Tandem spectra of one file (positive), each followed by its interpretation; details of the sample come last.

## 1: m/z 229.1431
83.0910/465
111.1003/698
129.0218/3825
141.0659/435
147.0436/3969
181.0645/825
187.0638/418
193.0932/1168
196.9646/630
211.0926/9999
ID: Ion formula probably C12H21O4+. A better scan would help confirm this. Much of the strong signal is not assigned to this ion. Elutes at 580 s.

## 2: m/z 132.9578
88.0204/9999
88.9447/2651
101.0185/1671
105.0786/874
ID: Reads as inorganic or metal-containing ion. A better scan would help confirm this. Confidence 0.68. Elutes at 582 s.

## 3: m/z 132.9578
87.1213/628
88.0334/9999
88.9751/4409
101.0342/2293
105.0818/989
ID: Reads as inorganic or metal-containing ion. A better scan would help confirm this. Confidence 0.70. Elutes at 583 s.

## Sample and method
Sample origin: Homo sapiens
Acquired on: LTQ Orbitrap Velos (Thermo Scientific)
Study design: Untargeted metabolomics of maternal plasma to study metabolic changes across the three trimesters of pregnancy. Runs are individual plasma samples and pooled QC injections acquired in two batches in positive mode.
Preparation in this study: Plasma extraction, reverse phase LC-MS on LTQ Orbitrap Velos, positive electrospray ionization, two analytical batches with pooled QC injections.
Sample metadata: material: maternal plasma
Title: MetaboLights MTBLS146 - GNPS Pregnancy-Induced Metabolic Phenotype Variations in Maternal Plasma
